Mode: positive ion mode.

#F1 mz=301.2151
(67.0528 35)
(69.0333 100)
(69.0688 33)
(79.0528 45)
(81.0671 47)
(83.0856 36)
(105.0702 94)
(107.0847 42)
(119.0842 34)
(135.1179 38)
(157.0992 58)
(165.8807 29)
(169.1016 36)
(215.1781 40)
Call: The ion is C20H29O2+. Retention 19.5 min.

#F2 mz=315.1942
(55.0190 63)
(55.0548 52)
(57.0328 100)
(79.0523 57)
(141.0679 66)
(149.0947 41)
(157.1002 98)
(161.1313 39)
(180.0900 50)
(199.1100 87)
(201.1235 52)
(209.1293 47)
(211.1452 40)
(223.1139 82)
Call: Best ion formula, uncertain: C20H27O3+. Some main peaks are unassigned, so the spectrum may be mixed. Retention 19.4 min.

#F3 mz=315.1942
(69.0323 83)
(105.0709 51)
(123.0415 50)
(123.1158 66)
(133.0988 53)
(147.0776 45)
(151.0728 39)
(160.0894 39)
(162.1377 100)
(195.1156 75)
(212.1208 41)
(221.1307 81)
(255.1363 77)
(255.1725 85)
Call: Best ion formula, uncertain: C20H27O3+. Retention 19.4 min.

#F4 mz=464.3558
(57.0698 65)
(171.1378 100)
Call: [M+NH4]+ of C24H46O7; probably Tetraethylene glycol di(2-ethylhexanoate), CCCCC(CC)C(=O)OCCOCCOCCOCCOC(=O)C(CC)CCCC or a near isomer. Estimated probability 0.72. Retention 19.5 min.
Peak assignments: 57.0698: C4H9+ | 171.1378: C10H19O2+
Candidates for C24H46O7 [M+NH4]+, with the chance of each: Tetraethylene glycol di(2-ethylhexanoate), CCCCC(CC)C(=O)OCCOCCOCCOCCOC(=O)C(CC)CCCC 0.39 | CC(C)CCCCC(=O)OCCOCCOCCOCCOC(=O)CCCCC(C)C 0.06 | CCCCCCCC(=O)OCCOCCOCCOCCOC(=O)C(CC)CCCC 0.04 | not listed 0.51

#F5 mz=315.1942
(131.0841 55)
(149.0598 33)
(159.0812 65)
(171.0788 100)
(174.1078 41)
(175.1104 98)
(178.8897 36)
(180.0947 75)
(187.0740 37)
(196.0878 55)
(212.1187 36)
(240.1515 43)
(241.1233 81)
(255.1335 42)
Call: Likely formula C20H26O3 ([M+H]+, ion C20H27O3+). Retention 19.6 min.

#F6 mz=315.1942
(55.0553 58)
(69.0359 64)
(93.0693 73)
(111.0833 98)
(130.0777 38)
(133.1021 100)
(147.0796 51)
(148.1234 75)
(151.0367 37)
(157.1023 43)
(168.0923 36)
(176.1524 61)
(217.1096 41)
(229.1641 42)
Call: Best ion formula, uncertain: C20H27O3+. Retention 19.6 min.

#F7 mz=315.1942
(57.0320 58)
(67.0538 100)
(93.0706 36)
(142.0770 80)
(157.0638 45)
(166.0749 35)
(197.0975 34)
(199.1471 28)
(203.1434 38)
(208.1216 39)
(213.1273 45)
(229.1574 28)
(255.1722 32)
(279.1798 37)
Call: The ion is C20H27O3+. Retention 19.5 min.

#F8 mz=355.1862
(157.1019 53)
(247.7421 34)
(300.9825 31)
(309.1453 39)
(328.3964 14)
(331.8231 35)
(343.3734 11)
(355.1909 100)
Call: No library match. No confident formula. Mass differences fit C2H6O to 309.1453. By mass alone: 157.1019 C12H13+. Retention 19.6 min.

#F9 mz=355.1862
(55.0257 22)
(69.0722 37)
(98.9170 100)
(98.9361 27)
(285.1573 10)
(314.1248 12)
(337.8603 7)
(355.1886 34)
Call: Best ion formula, uncertain: C20H28NaO4+. This scan alone may not settle the call. Some main peaks are unassigned, so the spectrum may be mixed. Retention 19.7 min.

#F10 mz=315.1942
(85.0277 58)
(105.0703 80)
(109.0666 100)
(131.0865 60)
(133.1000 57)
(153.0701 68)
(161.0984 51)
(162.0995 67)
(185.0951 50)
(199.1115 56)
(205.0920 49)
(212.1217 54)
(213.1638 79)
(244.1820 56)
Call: The ion is C20H27O3+. Retention 19.5 min.

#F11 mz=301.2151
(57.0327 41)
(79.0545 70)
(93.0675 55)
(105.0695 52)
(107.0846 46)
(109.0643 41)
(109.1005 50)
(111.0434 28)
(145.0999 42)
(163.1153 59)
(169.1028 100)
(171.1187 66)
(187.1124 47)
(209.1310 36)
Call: The ion is C20H29O2+. Retention 19.4 min.

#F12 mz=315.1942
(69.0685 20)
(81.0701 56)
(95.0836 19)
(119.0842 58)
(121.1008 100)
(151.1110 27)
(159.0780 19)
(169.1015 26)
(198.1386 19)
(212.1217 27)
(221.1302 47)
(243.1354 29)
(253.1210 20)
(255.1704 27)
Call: The ion is C20H27O3+. Retention 19.5 min.

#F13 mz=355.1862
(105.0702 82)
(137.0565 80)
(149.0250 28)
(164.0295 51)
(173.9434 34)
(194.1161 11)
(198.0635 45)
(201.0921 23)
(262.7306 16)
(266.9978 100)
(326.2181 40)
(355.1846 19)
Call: Best ion formula, uncertain: C20H28NaO4+. Some main peaks are unassigned, so the spectrum may be mixed. Retention 19.5 min.

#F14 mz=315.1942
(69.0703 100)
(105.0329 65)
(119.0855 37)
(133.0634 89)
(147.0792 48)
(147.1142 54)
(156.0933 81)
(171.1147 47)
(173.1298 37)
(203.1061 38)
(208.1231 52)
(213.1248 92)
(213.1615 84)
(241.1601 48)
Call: The ion is C20H27O3+. Retention 19.6 min.

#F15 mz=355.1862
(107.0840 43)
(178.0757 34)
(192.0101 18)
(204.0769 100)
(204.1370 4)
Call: Best ion formula, uncertain: C20H28NaO4+. This scan alone may not settle the call. Retention 19.4 min.

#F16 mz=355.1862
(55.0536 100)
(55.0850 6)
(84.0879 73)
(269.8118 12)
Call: Best ion formula, uncertain: C20H28NaO4+. Estimated probability 0.72. Retention 19.6 min.
Peak assignments: 55.0536: C4H7+

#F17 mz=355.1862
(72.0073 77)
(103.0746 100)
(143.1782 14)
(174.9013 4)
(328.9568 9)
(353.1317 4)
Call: Best ion formula, uncertain: C20H28NaO4+. This scan alone may not settle the call. Estimated probability 0.88. Retention 19.8 min.
Peak assignments: 103.0746: C5H11O2+

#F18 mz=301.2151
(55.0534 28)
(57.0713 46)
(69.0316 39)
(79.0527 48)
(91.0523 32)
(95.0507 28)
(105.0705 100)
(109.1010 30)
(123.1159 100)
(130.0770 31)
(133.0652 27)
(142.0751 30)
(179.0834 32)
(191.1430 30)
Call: The ion is C20H29O2+. Retention 19.4 min.

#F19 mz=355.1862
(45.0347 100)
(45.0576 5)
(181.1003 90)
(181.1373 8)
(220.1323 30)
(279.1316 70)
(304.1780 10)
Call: Best ion formula, uncertain: C20H28NaO4+. This scan alone may not settle the call. Retention 19.6 min.

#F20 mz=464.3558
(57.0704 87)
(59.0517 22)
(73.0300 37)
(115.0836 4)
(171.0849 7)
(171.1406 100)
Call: The ion is C24H50NO7+. This scan alone may not settle the call. Some main peaks are unassigned, so the spectrum may be mixed. Retention 19.5 min.

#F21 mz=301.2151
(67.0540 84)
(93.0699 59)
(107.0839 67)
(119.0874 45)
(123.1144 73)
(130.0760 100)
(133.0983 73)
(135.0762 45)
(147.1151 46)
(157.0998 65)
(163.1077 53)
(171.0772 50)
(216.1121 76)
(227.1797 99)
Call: The ion is C20H29O2+. Some main peaks are unassigned, so the spectrum may be mixed. Retention 19.5 min.

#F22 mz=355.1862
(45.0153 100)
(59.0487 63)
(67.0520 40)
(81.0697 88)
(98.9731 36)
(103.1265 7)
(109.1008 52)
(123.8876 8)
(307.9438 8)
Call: Best ion formula, uncertain: C20H28NaO4+. Estimated probability 0.67. Retention 19.4 min.
Peak assignments: 59.0487: C3H7O+ | 81.0697: C6H9+ | 109.1008: C8H13+

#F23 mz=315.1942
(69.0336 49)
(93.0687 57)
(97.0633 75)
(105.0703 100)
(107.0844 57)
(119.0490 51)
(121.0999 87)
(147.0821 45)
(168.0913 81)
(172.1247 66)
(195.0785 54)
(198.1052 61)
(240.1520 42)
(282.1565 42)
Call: The ion is C20H27O3+. Retention 19.4 min.

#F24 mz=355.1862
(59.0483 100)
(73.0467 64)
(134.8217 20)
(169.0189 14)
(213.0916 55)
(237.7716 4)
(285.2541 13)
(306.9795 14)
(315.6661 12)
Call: Best ion formula, uncertain: C20H28NaO4+. This scan alone may not settle the call. Estimated probability 0.71. Retention 19.5 min.
Peak assignments: 59.0483: C3H7O+ | 213.0916: C14H13O2+ (C6H15NaO2 lost)

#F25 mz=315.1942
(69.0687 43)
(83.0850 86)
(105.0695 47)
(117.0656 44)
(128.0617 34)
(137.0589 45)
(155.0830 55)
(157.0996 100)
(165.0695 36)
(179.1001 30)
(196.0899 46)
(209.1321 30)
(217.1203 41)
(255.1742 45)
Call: The ion is C20H27O3+. Retention 19.6 min.

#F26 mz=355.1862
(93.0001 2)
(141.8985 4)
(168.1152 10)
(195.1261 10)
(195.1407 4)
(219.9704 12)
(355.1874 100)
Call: Best ion formula, uncertain: C20H28NaO4+. This scan alone may not settle the call. Retention 19.8 min.

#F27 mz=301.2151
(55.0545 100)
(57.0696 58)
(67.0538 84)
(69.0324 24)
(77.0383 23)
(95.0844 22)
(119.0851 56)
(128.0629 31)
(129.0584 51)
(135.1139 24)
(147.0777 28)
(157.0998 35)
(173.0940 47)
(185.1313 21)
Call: The ion is C20H29O2+. Retention 19.6 min.

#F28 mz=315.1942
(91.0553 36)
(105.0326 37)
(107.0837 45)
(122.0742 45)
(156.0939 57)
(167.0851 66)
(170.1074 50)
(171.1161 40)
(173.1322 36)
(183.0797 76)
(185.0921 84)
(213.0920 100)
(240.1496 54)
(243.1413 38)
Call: The ion is C20H27O3+. Retention 19.6 min.

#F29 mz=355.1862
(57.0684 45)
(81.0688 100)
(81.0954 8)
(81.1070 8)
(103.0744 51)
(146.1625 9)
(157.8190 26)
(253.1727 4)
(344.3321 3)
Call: Best ion formula, uncertain: C20H28NaO4+. This scan alone may not settle the call. Retention 19.5 min.

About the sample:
Organism or sample type: Sandwithia guyanensis
Instrument: 6520 Quadrupole Time-of-Flight LC/MS
Preparation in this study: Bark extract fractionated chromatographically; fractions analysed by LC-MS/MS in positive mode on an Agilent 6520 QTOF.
Material: bark
Fraction: F6
Data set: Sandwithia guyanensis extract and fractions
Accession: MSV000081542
